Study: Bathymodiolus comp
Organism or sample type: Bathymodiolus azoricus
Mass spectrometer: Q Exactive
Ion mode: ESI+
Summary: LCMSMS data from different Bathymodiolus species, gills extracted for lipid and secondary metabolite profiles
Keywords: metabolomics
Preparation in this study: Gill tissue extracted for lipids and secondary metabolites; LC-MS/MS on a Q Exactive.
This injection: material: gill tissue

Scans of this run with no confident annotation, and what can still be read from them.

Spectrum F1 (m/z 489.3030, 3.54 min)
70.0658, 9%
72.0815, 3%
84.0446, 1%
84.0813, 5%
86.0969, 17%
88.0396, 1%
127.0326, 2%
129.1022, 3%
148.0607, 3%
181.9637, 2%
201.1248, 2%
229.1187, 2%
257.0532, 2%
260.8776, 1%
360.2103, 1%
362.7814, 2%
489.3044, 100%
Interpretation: By mass alone: 88.0396 C3H6NO2+, 86.0969 C5H12N+, 84.0813 C5H10N+, 84.0446 C4H6NO+, 72.0815 C4H10N+, 70.0658 C4H8N+. No confident formula. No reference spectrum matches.

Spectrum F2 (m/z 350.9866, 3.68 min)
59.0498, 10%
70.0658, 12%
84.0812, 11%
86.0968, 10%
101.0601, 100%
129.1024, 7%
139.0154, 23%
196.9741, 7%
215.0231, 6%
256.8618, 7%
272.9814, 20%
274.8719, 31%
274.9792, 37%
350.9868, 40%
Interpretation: By mass alone: 129.1024 C6H13N2O+, 101.0601 C5H9O2+, 86.0968 C5H12N+, 84.0812 C5H10N+, 70.0658 C4H8N+, 59.0498 C3H7O+. No confident formula. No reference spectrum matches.

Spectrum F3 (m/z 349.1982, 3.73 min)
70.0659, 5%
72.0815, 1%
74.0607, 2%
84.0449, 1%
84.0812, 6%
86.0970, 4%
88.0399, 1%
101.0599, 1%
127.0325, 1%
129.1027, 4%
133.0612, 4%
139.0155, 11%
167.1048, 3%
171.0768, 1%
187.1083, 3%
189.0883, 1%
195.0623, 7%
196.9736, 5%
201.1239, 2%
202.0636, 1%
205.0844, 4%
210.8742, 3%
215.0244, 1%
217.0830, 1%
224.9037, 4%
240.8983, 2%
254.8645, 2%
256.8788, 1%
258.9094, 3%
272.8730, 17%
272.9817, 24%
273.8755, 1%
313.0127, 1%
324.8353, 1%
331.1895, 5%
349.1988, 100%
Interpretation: Losses from the precursor: H2O to 331.1895. By mass alone: 129.1027 C6H13N2O+, 88.0399 C3H6NO2+, 86.0970 C5H12N+, 84.0812 C5H10N+, 74.0607 C3H8NO+, 72.0815 C4H10N+, 70.0659 C4H8N+. No confident formula. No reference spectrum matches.

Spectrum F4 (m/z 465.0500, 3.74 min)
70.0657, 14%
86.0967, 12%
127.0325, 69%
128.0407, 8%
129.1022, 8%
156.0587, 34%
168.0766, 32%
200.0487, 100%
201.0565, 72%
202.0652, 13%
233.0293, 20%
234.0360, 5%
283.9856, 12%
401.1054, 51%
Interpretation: By mass alone: 168.0766 C7H10N3O2+, 86.0967 C5H12N+, 70.0657 C4H8N+. Ranked ion formulas (unconfirmed): C21H13N4O7S+ 0.10. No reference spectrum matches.

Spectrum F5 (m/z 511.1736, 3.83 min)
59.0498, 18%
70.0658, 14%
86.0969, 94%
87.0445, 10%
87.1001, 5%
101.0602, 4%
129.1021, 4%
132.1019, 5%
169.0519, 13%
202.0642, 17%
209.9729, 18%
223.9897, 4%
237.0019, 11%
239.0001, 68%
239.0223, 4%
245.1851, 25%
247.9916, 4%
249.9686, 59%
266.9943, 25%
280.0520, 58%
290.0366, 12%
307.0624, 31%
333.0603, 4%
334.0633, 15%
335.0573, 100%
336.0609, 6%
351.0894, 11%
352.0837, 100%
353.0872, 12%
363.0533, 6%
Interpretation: By mass alone: 87.0445 C4H7O2+, 86.0969 C5H12N+, 70.0658 C4H8N+, 59.0498 C3H7O+. No confident formula. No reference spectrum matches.

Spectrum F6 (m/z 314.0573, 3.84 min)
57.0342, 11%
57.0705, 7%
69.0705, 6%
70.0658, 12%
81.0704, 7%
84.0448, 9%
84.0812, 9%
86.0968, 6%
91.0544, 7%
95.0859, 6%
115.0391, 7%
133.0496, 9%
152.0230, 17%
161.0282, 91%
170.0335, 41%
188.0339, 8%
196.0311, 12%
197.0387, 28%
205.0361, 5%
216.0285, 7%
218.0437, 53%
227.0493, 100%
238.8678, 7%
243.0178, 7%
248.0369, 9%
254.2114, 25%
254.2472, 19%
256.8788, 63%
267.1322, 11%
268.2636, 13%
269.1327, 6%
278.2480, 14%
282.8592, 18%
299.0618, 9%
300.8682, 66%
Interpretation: By mass alone: 95.0859 C7H11+, 91.0544 C7H7+, 86.0968 C5H12N+, 84.0812 C5H10N+, 84.0448 C4H6NO+, 81.0704 C6H9+, 70.0658 C4H8N+, 69.0705 C5H9+, 57.0705 C4H9+, 57.0342 C3H5O+. No confident formula. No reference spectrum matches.

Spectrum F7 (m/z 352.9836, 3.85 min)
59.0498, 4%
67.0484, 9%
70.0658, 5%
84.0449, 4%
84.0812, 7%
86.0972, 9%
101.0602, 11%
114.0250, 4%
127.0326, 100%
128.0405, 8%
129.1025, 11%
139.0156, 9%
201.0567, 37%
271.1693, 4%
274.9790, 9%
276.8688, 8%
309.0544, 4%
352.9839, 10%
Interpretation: By mass alone: 129.1025 C6H13N2O+, 101.0602 C5H9O2+, 86.0972 C5H12N+, 84.0812 C5H10N+. No confident formula. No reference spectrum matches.

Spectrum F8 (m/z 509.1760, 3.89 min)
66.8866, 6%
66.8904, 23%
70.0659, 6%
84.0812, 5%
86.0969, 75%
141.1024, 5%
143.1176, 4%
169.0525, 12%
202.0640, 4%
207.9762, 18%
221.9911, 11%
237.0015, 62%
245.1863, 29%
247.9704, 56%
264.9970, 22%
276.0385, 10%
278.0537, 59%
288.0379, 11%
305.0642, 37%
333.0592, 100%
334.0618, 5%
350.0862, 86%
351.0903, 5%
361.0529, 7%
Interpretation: By mass alone: 86.0969 C5H12N+, 84.0812 C5H10N+, 70.0659 C4H8N+. No confident formula. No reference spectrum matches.

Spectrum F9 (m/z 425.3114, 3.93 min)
57.0343, 8% C3H5O+
59.0500, 100% C3H7O+
70.0660, 7%
101.0601, 15% C5H9O2+
117.0912, 24% C6H13O2+
129.1025, 4%
266.2475, 4%
Interpretation: Likely PPG (7), CC(O)COC(C)COC(C)COC(C)COC(C)COC(C)COC(C)CO (C21H44O8, [M+H]+). Likely class: Organooxygen compounds.
Chance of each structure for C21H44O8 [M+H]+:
PPG (7), CC(O)COC(C)COC(C)COC(C)COC(C)COC(C)COC(C)CO 72%
not listed 28%

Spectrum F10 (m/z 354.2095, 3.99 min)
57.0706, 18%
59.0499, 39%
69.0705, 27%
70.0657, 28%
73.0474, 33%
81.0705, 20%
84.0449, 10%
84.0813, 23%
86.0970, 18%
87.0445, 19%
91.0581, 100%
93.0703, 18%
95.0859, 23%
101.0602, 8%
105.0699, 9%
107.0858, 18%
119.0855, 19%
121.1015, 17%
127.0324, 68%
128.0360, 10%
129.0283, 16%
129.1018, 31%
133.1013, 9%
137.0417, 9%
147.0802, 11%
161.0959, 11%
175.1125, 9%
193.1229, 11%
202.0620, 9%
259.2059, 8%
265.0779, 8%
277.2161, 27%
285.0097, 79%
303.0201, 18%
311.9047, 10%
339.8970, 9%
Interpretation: By mass alone: 133.1013 C10H13+, 121.1015 C9H13+, 119.0855 C9H11+, 107.0858 C8H11+, 105.0699 C8H9+, 101.0602 C5H9O2+, 95.0859 C7H11+, 93.0703 C7H9+, 87.0445 C4H7O2+, 86.0970 C5H12N+, 84.0813 C5H10N+, 84.0449 C4H6NO+, 81.0705 C6H9+, 70.0657 C4H8N+, 69.0705 C5H9+, 59.0499 C3H7O+, 57.0706 C4H9+. No confident formula. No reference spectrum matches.

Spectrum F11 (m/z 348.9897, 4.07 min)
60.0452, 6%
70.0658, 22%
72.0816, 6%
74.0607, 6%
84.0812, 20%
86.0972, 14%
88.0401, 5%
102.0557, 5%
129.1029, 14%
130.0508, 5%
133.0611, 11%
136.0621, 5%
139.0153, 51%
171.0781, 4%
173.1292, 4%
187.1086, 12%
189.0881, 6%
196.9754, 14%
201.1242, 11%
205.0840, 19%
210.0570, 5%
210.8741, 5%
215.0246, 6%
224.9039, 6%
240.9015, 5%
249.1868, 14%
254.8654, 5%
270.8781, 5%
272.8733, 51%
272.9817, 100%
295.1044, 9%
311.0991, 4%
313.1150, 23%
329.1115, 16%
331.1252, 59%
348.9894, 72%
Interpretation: By mass alone: 136.0621 C5H6N5+, 129.1029 C6H13N2O+, 86.0972 C5H12N+, 84.0812 C5H10N+, 74.0607 C3H8NO+, 72.0816 C4H10N+, 70.0658 C4H8N+, 60.0452 C2H6NO+. No confident formula. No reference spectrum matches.

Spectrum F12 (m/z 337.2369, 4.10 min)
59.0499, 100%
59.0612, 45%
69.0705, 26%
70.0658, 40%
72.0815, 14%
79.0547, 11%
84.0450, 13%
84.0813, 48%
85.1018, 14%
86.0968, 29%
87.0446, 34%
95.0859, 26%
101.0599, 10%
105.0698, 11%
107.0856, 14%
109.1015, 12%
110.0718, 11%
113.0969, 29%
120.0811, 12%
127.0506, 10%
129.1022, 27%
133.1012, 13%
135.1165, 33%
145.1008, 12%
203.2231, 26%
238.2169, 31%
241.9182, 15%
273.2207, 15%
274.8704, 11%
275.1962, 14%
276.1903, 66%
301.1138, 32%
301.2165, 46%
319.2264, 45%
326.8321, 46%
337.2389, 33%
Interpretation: Losses from the precursor: H2O to 319.2264, 2 H2O to 301.2165, CH2O2 + H2O to 273.2207. By mass alone: 135.1165 C10H15+, 133.1012 C10H13+, 127.0506 C5H7N2O2+, 120.0811 C8H10N+, 113.0969 C7H13O+, 110.0718 C5H8N3+, 109.1015 C8H13+, 107.0856 C8H11+, 105.0698 C8H9+, 101.0599 C5H9O2+, 95.0859 C7H11+, 87.0446 C4H7O2+, 86.0968 C5H12N+, 85.1018 C6H13+, 84.0813 C5H10N+, 84.0450 C4H6NO+, 79.0547 C6H7+, 72.0815 C4H10N+, 70.0658 C4H8N+, 69.0705 C5H9+, 59.0612 C2H7N2+, 59.0499 C3H7O+. No confident formula. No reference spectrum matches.

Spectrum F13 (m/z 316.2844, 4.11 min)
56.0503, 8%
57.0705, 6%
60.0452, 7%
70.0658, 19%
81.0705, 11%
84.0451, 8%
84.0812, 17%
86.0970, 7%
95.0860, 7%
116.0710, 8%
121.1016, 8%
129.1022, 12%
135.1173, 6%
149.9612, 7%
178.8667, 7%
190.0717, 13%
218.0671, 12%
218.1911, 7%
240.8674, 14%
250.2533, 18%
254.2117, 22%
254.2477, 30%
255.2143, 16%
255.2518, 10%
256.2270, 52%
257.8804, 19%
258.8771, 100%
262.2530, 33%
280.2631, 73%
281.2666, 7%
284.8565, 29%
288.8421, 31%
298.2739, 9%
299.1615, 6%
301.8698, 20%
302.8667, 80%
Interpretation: C18H38NO3+; most likely C18H37NO3 as [M+H]+. No structure assigned.

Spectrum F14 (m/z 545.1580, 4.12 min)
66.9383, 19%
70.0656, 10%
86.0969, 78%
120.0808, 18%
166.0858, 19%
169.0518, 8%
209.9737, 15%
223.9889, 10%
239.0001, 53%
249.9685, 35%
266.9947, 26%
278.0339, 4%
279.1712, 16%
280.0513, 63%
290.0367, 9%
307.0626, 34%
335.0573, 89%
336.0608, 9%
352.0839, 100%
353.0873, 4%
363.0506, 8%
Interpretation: By mass alone: 120.0808 C8H10N+, 86.0969 C5H12N+, 70.0656 C4H8N+. No confident formula. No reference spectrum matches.

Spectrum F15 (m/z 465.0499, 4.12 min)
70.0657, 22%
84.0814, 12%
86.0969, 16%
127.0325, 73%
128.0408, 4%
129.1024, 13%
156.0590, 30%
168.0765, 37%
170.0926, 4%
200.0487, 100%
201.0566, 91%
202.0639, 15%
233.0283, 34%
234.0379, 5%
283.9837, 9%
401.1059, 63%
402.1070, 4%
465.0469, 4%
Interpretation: By mass alone: 168.0765 C7H10N3O2+, 129.1024 C6H13N2O+, 86.0969 C5H12N+, 84.0814 C5H10N+, 70.0657 C4H8N+. No confident formula. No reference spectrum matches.
